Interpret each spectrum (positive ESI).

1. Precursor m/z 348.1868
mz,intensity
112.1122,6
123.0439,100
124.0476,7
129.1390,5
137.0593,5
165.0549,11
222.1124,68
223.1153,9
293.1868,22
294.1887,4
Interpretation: Low-mass fragments fit 123.0439 C7H7O2+, 112.1122 C7H14N+. tR 3.2 min.

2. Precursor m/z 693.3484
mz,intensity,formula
129.1001,3,
147.0442,3,C9H7O2+ coumaroyl acylium
163.0384,4,C9H7O3+ caffeoyl acylium
220.0981,4,
222.1107,21,C10H14N4O2+•
223.1152,4,
271.0600,6,
293.1868,48,C16H25N2O3+ from *CCCCNCCCNC(=O)CCc1ccc(O)c(O)c1
294.1895,7,
455.2149,4,
513.3069,4,
531.3159,19,C28H43N4O6+
532.3226,9,
693.3516,100,C37H49N4O9+ precursor
Interpretation: Likely O=C(C=Cc1ccc(O)c(O)c1)NCCCN(CCCCNCCCNC(=O)CCc1ccc(O)c(O)c1)C(=O)CCc1ccc(O)c(O)c1 (C37H48N4O9, [M+H]+). Class: Phenols. tR 3.3 min.
Ranked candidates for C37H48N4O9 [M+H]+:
O=C(C=Cc1ccc(O)c(O)c1)NCCCN(CCCCNCCCNC(=O)CCc1ccc(O)c(O)c1)C(=O)CCc1ccc(O)c(O)c1 0.73
not listed 0.27

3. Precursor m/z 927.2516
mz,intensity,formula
271.0600,100,C15H11O5+
272.0633,46,
433.1123,14,C21H21O10+
434.1182,10,
473.1036,11,
725.2086,11,
726.2111,18,C34H39NaO16+•
727.2122,10,
747.1877,13,C36H36NaO16+
781.1680,10,
888.2614,11,
909.2404,14,C42H46NaO21+ (H2O lost)
910.2453,10,
927.2503,71,C42H48NaO22+ precursor
Interpretation: Ion C42H48NaO22+, likely [M+Na]+ of C42H48O22; structure open. This ion alone may not settle the call. tR 3.3 min.

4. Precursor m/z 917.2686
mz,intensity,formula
271.0600,100,C15H11O5+
272.0636,16,
273.0651,2,
301.0706,36,C16H13O6+
302.0738,6,
433.1126,16,C21H21O10+
434.1165,4,
463.1225,5,C22H23O11+
755.2169,20,C37H39O17+
756.2203,9,
757.2231,2,
917.2689,11,C43H49O22+ precursor
Interpretation: Ion C43H49O22+, likely [M]+ of C43H49O22; structure open. Class: Flavonoids. tR 3.3 min.
Ranked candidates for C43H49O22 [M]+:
Pelargonidin 3-(4'''-feruloylrutinoside)-5-glucoside, COc1cc(C=CC(=O)OC2C(C)OC(OCC3OC(Oc4cc5c(OC6OC(CO)C(O)C(O)C6O)cc(O)cc5[o+]c4-c4ccc(O)cc4)C(O)C(O)C3O)C(O)C2O)ccc1O 0.27
not listed 0.73

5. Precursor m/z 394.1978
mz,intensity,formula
86.0965,8,C5H12N+
88.0393,6,C3H6NO2+
120.0809,100,C8H10N+
121.0840,8,
129.1015,4,
130.0661,12,
132.1019,5,C6H14NO2+
172.0748,6,C11H10NO+
175.0853,17,
176.0774,4,
190.0858,13,C11H12NO2+
201.1228,8,C9H17N2O3+
217.1000,11,C17H13+
235.1067,37,C12H15N2O3+
Interpretation: Ion C19H28N3O6+, likely [M+H]+ of C19H27N3O6; structure open. Class: Polypeptides. tR 3.3 min.
Ranked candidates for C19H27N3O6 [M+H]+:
Asp-Phe-Leu, CC(C)CC(NC(=O)C(Cc1ccccc1)NC(=O)C(N)CC(=O)O)C(=O)O 0.30
Asp-Phe-Ile, CCC(C)C(NC(=O)C(Cc1ccccc1)NC(=O)C(N)CC(=O)O)C(=O)O 0.18
not listed 0.52

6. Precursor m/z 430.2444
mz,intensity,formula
81.0711,3,
95.0860,2,
99.0446,4,
102.0918,6,C5H12NO+
115.0386,11,C5H7O3+ from *C(=O)CCC(=O)OC
123.1164,21,C9H15+
159.0645,31,C7H11O4+ from *CCOC(=O)CCC(=O)OC
160.0679,2,
176.0903,3,
216.1227,100,C10H18NO4+
217.1262,14,
242.1386,8,C12H20NO4+
430.2423,10,C21H36NO8+ precursor
Interpretation: Likely COC(=O)CCC(=O)OCCN1C(C)(C)CC(OC(=O)CCC(=O)OC)CC1(C)C (C21H35NO8, [M+H]+). Class: Carboxylic acids and derivatives. tR 3.4 min.
Ranked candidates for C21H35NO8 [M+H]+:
COC(=O)CCC(=O)OCCN1C(C)(C)CC(OC(=O)CCC(=O)OC)CC1(C)C 0.78
not listed 0.22

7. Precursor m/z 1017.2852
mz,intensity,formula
147.0437,35,C9H7O2+
148.0479,3,
271.0599,29,C15H11O5+
272.0637,5,
293.1021,41,C15H17O6+
294.1059,7,
383.0764,22,C20H15O8+
384.0794,5,
401.0871,100,C20H17O9+
402.0904,23,
403.0919,4,
545.1286,4,
563.1407,9,C26H27O14+
564.1431,3,
Interpretation: Best ion formula, uncertain: C47H53O25+. tR 3.4 min.

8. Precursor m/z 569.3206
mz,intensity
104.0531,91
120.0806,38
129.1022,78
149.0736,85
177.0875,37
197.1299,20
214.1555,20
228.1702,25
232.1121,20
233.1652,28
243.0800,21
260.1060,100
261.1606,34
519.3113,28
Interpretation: Low-mass fragments fit 129.1022 C6H13N2O+, 120.0806 C8H10N+. Often a marker: 120.0806 (phenylalanine immonium); isomers are possible. tR 3.6 min.

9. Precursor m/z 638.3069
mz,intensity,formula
123.0456,4,
165.0540,4,
222.1125,100,C12H16NO3+
223.1154,14,
236.1276,8,C13H18NO3+
293.1861,82,C16H25N2O3+
294.1884,21,
456.2506,83,
457.2467,31,C29H33N2O3+
458.2421,7,C28H32N3O3+
474.2607,85,
475.2610,35,C32H33N3O+•
476.2616,4,
638.3077,32,C34H44N3O9+ precursor
Interpretation: Tentatively O=C(CCc1ccc(O)c(O)c1)NCCCCN(CCCNC(=O)CCc1ccc(O)c(O)c1)C(=O)CCc1ccc(O)c(O)c1 (C34H43N3O9, [M+H]+). Class: Phenols. tR 3.6 min.
Ranked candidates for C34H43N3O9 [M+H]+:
O=C(CCc1ccc(O)c(O)c1)NCCCCN(CCCNC(=O)CCc1ccc(O)c(O)c1)C(=O)CCc1ccc(O)c(O)c1 0.59
not listed 0.41

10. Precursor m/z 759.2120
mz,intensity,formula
111.0446,3,
121.0281,5,C7H5O2+
139.0380,9,C7H7O3+
147.0437,100,C9H7O2+
148.0466,9,
167.0336,3,
169.0479,2,
213.0903,5,C14H13O2+
231.1031,3,
257.0815,2,
275.0928,5,
293.1020,68,C15H17O6+
294.1075,13,
455.1560,2,
Interpretation: Best ion formula, uncertain: C36H39O18+. tR 3.6 min.

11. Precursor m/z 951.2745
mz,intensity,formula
121.0291,18,C7H5O2+
139.0384,29,C7H7O3+
177.0547,76,C10H9O3+
178.0559,9,
243.1041,9,
271.0598,65,C15H11O5+
287.0938,13,
293.1033,10,
301.0727,13,
323.1126,100,C16H19O7+
324.1162,23,
433.1139,10,C21H21O10+
725.2073,14,C36H37O16+
887.2537,12,
Interpretation: Best ion formula, uncertain: C43H51O24+. This ion alone may not settle the call. tR 3.7 min.

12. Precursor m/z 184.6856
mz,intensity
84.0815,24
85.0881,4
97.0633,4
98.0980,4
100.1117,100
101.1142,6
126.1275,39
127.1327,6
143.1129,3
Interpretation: Not annotated. tR 3.7 min.

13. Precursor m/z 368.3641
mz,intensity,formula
100.1121,100,C6H14N+
101.1156,8,
126.1269,12,C8H16N+
131.0524,3,
278.2473,7,
323.3060,4,
366.3480,5,
368.3642,58,C22H46N3O+ precursor
Interpretation: Ion C22H46N3O+, likely [M+H]+ of C22H45N3O; structure open. tR 3.7 min.
Ranked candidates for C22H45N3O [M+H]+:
C=CCCCCCCCC(=O)N(CCCCN(C)C)CCCCN(C)C (in silico) 0.20
not listed 0.80

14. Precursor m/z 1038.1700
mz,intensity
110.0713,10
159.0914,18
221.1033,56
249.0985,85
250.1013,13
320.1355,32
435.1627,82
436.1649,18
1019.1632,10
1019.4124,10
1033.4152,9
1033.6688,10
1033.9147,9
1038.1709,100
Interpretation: Low-mass fragments fit 159.0914 C10H11N2+, 110.0713 C5H8N3+. Often a marker: 159.0914 (tryptophan immonium); isomers are possible. tR 3.8 min.

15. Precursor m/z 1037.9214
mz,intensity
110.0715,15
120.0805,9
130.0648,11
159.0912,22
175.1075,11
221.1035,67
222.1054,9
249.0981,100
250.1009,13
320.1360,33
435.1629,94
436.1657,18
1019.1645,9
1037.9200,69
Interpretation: Low-mass fragments fit 159.0912 C10H11N2+, 130.0648 C9H8N+, 120.0805 C8H10N+. Often a marker: 159.0912 (tryptophan immonium); isomers are possible. tR 3.8 min.

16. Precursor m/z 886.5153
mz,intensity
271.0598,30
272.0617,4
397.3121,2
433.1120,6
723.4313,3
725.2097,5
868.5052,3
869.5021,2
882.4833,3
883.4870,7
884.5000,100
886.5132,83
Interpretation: Best ion formula, uncertain: C45H76NO16+. This spectrum alone may not be enough to confirm it. tR 3.8 min.

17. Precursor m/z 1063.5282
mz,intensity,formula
127.0393,15,C6H7O3+
145.0494,38,C6H9O4+
163.0600,28,C6H11O5+
167.1061,14,C10H15O2+
253.1949,100,C19H25+
254.1992,21,
271.2055,48,C19H27O+
325.1133,17,C12H21O10+
397.3092,39,C27H41O2+
415.3206,55,C27H43O3+
416.3255,20,
577.3741,21,
739.4261,18,C39H63O13+
1063.5317,43,C51H83O23+ precursor
Interpretation: [M+H-H2O]+ of C51H84O24; a weak lead is CC(CCC1(O)OC2CC3C4CC=C5CC(OC6OC(CO)C(OC7OC(CO)C(O)C(O)C7OC7OC(CO)C(O)C(O)C7O)C(O)C6O)CCC5(C)C4CCC3(C)C2C1C)COC1OC(CO)C(O)C(O)C1O or something close to it. Class: Steroids and steroid derivatives. tR 3.9 min.

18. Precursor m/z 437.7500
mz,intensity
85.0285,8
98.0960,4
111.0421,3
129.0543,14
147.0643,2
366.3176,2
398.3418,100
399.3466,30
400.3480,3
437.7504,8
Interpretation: Low-mass fragments fit 129.0543 C6H9O3+, 85.0285 C4H5O2+. tR 4.1 min.

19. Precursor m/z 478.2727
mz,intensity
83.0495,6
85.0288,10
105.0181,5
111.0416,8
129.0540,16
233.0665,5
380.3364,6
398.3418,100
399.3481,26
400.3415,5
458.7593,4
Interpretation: Low-mass fragments fit 85.0288 C4H5O2+, 83.0495 C5H7O+. tR 4.2 min.

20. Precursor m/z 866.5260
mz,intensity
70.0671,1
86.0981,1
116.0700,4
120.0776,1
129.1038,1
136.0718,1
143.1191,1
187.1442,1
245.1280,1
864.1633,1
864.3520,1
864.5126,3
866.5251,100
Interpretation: Best ion formula, uncertain: C46H76NO14+. A better scan would help confirm this. tR 4.3 min.

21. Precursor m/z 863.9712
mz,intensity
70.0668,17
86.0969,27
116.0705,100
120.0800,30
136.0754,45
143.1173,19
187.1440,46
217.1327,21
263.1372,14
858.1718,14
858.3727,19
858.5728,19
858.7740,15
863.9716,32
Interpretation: Low-mass fragments fit 136.0754 C8H10NO+, 120.0800 C8H10N+, 116.0705 C5H10NO2+, 86.0969 C5H12N+. Often a marker: 136.0754 (tyrosine immonium), 120.0800 (phenylalanine immonium), 86.0969 (leucine or isoleucine immonium); isomers are possible. tR 4.4 min.

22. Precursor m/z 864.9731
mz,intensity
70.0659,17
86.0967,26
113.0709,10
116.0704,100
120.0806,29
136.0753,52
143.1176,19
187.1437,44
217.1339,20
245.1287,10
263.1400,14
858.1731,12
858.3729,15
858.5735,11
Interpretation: Low-mass fragments fit 143.1176 C7H15N2O+, 120.0806 C8H10N+, 116.0704 C5H10NO2+, 113.0709 C5H9N2O+, 86.0967 C5H12N+. Often a marker: 120.0806 (phenylalanine immonium), 86.0967 (leucine or isoleucine immonium); isomers are possible. tR 4.4 min.

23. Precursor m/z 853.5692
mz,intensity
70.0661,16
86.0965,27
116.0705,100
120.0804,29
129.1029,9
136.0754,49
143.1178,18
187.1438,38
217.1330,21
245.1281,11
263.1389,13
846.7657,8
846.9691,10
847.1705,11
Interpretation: Low-mass fragments fit 143.1178 C7H15N2O+, 136.0754 C8H10NO+, 120.0804 C8H10N+, 116.0705 C5H10NO2+, 86.0965 C5H12N+. Often a marker: 136.0754 (tyrosine immonium), 120.0804 (phenylalanine immonium), 86.0965 (leucine or isoleucine immonium); isomers are possible. tR 4.5 min.

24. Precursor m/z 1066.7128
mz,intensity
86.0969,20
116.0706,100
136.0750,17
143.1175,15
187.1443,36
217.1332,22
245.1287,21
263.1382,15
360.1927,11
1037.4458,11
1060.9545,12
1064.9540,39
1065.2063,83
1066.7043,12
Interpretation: Low-mass fragments fit 116.0706 C5H10NO2+, 86.0969 C5H12N+. Often a marker: 86.0969 (leucine or isoleucine immonium); isomers are possible. tR 4.5 min.

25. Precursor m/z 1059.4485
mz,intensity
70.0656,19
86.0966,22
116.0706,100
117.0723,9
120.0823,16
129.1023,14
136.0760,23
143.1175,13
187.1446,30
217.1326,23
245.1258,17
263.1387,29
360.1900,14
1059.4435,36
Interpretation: Low-mass fragments fit 136.0760 C8H10NO+, 129.1023 C6H13N2O+, 116.0706 C5H10NO2+, 86.0966 C5H12N+, 70.0656 C4H8N+. Often a marker: 136.0760 (tyrosine immonium), 86.0966 (leucine or isoleucine immonium), 70.0656 (proline immonium); isomers are possible. tR 4.5 min.

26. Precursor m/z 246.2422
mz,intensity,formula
88.0778,9,
102.0903,5,
106.0867,8,
202.2138,9,
228.2325,37,C14H30NO+ (H2O lost)
229.2337,4,
246.2431,100,C14H32NO2+ precursor
Interpretation: The ion is C14H32NO2+. A better scan would help confirm this. tR 4.5 min.

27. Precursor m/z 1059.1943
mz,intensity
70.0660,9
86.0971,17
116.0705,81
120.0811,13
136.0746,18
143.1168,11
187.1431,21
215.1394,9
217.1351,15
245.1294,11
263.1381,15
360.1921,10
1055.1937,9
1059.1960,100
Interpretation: Low-mass fragments fit 120.0811 C8H10N+, 116.0705 C5H10NO2+. Often a marker: 120.0811 (phenylalanine immonium); isomers are possible. tR 4.6 min.

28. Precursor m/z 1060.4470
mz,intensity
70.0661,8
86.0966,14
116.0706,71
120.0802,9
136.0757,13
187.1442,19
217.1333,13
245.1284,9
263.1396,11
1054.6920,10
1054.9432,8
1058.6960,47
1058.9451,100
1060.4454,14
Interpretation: Low-mass fragments fit 136.0757 C8H10NO+, 120.0802 C8H10N+, 116.0706 C5H10NO2+, 86.0966 C5H12N+. tR 4.6 min.

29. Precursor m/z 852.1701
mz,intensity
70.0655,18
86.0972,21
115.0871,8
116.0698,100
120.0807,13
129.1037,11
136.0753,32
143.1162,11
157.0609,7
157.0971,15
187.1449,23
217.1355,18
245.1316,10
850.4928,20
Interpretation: Low-mass fragments fit 157.0971 C7H13N2O2+, 157.0609 C6H9N2O3+, 120.0807 C8H10N+, 116.0698 C5H10NO2+, 115.0871 C5H11N2O+, 70.0655 C4H8N+. Often a marker: 70.0655 (proline immonium); isomers are possible. tR 4.6 min.

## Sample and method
Species: Solanum tuberosum
Acquired on: maXis
Preparation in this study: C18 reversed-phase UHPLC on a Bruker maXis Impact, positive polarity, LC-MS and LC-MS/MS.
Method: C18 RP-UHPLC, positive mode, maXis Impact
Data set: Food potato 2018
